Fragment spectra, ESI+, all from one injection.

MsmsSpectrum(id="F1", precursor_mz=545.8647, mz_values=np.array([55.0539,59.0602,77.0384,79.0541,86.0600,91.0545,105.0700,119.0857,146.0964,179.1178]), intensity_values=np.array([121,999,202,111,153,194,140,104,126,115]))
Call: Low-mass fragments fit 119.0857 C9H11+, 105.0700 C8H9+, 91.0545 C7H7+, 86.0600 C4H8NO+, 79.0541 C6H7+, 77.0384 C6H5+, 59.0602 C2H7N2+, 55.0539 C4H7+. Formula: undetermined. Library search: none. RT 11.2 min.

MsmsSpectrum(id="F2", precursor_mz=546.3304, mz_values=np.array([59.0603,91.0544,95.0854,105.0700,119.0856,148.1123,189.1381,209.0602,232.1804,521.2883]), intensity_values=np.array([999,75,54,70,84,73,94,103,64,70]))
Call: Low-mass fragments fit 148.1123 C10H14N+, 119.0856 C9H11+, 105.0700 C8H9+, 95.0854 C7H11+, 91.0544 C7H7+, 59.0603 C2H7N2+. Formula: undetermined. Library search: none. RT 11.3 min.

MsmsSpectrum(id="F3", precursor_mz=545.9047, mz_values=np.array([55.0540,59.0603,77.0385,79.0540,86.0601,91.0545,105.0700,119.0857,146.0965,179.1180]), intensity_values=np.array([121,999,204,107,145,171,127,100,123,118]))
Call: Low-mass fragments fit 119.0857 C9H11+, 105.0700 C8H9+, 91.0545 C7H7+, 86.0601 C4H8NO+, 79.0540 C6H7+, 77.0385 C6H5+, 59.0603 C2H7N2+, 55.0540 C4H7+. Formula: undetermined. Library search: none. RT 11.3 min.

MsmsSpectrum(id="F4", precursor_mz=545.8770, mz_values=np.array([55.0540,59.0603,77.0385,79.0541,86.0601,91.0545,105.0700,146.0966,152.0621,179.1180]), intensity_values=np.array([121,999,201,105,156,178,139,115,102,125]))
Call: Low-mass fragments fit 105.0700 C8H9+, 91.0545 C7H7+, 86.0601 C4H8NO+, 79.0541 C6H7+, 77.0385 C6H5+, 59.0603 C2H7N2+, 55.0540 C4H7+. Formula: undetermined. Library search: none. RT 11.3 min.

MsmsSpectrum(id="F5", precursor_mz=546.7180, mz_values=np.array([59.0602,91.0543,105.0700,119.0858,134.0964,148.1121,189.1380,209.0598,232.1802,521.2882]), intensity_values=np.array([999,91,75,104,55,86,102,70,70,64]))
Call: Low-mass fragments fit 148.1121 C10H14N+, 134.0964 C9H12N+, 119.0858 C9H11+, 105.0700 C8H9+, 91.0543 C7H7+, 59.0602 C2H7N2+. Formula: undetermined. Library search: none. RT 11.2 min.

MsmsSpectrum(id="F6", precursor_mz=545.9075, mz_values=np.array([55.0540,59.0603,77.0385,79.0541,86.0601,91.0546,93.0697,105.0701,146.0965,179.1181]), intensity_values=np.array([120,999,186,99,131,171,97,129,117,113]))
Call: Low-mass fragments fit 105.0701 C8H9+, 93.0697 C7H9+, 91.0546 C7H7+, 86.0601 C4H8NO+, 79.0541 C6H7+, 77.0385 C6H5+, 59.0603 C2H7N2+, 55.0540 C4H7+. Formula: undetermined. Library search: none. RT 11.3 min.

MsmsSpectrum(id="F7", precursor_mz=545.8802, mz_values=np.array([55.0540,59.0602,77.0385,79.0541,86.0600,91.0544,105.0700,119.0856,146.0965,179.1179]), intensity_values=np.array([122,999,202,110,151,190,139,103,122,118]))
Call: Low-mass fragments fit 119.0856 C9H11+, 105.0700 C8H9+, 91.0544 C7H7+, 86.0600 C4H8NO+, 79.0541 C6H7+, 77.0385 C6H5+, 59.0602 C2H7N2+, 55.0540 C4H7+. Formula: undetermined. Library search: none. RT 11.2 min.

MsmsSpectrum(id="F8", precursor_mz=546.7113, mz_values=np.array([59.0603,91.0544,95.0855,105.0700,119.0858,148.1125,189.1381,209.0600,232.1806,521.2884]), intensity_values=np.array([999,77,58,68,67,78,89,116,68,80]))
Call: Low-mass fragments fit 148.1125 C10H14N+, 119.0858 C9H11+, 105.0700 C8H9+, 95.0855 C7H11+, 91.0544 C7H7+, 59.0603 C2H7N2+. Formula: undetermined. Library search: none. RT 11.3 min.

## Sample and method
Source given for the study: Water
Method: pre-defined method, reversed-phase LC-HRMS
Material: drinking water passive sampler extract
Tags: Network
